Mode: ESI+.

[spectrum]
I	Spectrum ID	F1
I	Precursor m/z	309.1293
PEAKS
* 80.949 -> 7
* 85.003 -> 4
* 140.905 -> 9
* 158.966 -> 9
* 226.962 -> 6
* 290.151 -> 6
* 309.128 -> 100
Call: Tentative composition C14H22NaO6+. Another ion of the same compound would help confirm this. Retention time: 582 s.

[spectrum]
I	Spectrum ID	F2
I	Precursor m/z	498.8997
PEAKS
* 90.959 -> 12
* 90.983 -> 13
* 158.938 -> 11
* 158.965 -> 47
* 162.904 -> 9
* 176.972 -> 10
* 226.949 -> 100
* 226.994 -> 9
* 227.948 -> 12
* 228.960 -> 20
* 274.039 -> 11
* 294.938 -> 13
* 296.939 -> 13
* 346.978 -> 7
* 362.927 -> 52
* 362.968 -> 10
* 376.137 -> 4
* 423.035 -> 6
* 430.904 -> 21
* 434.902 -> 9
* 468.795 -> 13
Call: Reads as inorganic or metal-containing ion. This scan alone may not settle the call. Retention time: 597 s.

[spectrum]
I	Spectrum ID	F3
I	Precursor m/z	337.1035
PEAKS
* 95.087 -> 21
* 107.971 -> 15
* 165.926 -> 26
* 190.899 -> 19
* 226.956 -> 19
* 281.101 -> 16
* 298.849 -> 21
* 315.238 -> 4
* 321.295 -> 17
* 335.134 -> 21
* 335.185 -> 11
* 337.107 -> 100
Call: Tentative composition C18H18NaO5+. Another ion of the same compound would help confirm this. Retention time: 548 s.

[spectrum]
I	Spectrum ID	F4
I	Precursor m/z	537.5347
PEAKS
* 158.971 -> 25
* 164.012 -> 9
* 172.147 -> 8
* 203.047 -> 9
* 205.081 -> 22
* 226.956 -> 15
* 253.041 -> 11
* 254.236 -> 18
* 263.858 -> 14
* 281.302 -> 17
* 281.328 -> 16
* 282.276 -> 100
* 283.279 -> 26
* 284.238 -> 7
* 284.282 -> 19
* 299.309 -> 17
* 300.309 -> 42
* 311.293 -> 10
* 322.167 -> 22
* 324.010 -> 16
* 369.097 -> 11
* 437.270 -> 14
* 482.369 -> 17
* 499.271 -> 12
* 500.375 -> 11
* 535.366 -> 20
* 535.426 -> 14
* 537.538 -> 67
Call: Composition C34H69N2O2+; not identified further. This scan alone may not settle the call. Much of the strong signal is not assigned to this ion. Retention time: 531 s.

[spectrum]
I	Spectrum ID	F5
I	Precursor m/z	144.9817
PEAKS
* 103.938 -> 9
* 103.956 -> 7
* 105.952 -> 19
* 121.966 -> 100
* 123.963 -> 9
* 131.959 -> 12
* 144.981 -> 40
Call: Reads as inorganic or metal-containing ion. Retention time: 597 s.

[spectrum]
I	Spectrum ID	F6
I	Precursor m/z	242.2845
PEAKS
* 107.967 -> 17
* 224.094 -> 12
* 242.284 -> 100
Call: Composition C16H36N+; not identified further. This scan alone may not settle the call. Retention time: 576 s.

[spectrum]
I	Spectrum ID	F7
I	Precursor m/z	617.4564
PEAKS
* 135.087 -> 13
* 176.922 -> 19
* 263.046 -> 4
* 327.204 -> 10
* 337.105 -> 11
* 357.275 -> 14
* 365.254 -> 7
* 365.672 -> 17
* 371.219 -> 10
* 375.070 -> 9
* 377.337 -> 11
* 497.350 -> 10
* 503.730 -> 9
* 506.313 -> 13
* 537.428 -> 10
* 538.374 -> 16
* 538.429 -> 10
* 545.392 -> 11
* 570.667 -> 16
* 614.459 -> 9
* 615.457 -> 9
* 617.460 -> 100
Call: Tentative composition C32H66NaO9+. Another ion of the same compound would help confirm this. Retention time: 476 s.

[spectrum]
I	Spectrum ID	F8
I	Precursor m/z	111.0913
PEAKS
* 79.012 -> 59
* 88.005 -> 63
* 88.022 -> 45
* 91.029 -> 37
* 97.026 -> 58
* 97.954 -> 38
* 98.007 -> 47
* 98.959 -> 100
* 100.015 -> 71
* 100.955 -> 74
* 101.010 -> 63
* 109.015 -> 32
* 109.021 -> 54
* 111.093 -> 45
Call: Tentative composition C6H11N2+. This scan alone may not settle the call. Much of the strong signal is not assigned to this ion. Retention time: 599 s.

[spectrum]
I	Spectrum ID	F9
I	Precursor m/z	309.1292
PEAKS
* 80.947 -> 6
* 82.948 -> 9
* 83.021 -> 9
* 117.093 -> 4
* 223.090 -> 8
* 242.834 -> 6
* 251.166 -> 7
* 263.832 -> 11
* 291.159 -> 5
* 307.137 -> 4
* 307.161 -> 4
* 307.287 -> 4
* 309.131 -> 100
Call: Tentative composition C14H22NaO6+. Another ion of the same compound would help confirm this. Retention time: 536 s.

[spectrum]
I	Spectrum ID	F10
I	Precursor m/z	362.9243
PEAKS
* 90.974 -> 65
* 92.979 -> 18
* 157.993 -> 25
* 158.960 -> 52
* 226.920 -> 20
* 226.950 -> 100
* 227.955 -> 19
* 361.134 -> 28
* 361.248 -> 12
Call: Reads as inorganic or metal-containing ion. Retention time: 597 s.

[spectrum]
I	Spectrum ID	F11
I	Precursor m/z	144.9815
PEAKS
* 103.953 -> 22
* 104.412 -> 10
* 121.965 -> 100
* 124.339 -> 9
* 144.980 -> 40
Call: Tentative composition C5H2N2NaS+. This scan alone may not settle the call. Much of the strong signal is not assigned to this ion. Retention time: 594 s.

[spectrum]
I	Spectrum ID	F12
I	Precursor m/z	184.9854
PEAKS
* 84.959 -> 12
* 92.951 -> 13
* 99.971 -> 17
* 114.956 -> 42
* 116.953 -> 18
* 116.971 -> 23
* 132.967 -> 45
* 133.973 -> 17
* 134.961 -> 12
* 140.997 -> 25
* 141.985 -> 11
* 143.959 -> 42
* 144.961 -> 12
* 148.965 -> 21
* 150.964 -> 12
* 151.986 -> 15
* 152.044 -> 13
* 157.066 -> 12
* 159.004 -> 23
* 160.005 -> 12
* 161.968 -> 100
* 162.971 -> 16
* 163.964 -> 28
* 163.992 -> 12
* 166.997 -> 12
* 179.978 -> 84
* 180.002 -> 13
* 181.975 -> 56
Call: Reads as inorganic or metal-containing ion. This scan alone may not settle the call. Retention time: 600 s.

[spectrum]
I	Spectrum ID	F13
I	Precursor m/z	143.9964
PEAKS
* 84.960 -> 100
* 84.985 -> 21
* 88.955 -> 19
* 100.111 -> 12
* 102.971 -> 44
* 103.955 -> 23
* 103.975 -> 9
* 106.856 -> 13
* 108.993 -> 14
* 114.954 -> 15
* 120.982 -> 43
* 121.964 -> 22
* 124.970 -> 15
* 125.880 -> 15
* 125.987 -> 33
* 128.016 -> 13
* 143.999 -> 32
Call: Reads as inorganic or metal-containing ion. Retention time: 600 s.

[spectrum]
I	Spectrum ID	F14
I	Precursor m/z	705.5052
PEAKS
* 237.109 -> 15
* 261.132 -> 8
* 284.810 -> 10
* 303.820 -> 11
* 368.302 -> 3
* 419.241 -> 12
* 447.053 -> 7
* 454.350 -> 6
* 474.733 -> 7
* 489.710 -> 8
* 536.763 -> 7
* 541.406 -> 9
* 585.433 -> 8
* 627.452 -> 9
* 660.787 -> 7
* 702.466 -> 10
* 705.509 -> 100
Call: Tentative composition C36H74NaO11+. Another ion of the same compound would help confirm this. Retention time: 472 s.

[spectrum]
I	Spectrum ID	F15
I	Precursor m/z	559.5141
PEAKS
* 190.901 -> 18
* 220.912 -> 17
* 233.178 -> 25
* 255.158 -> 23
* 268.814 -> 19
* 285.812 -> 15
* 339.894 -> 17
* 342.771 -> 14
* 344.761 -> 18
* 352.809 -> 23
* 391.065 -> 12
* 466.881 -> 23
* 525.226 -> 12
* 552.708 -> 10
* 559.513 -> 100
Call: Tentative composition C34H68N2NaO2+. Another ion of the same compound would help confirm this. Retention time: 532 s.

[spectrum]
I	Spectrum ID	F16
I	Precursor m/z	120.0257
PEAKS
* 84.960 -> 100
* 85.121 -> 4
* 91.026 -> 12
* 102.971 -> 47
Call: Reads as inorganic or metal-containing ion. This scan alone may not settle the call. Retention time: 600 s.

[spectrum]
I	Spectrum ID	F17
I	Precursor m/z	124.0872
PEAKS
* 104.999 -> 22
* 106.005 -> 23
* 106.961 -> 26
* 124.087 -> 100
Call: Tentative composition C6H10N3+. This scan alone may not settle the call. Retention time: 600 s.

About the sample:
Organism or sample type: Homo sapiens
MS platform: maXis
Material: skin swab, armpit
Clinical group: healthy
Method: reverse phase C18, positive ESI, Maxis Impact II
Time: Week 6
Study: Lululemon clothes study
Tags: clothes, beauty
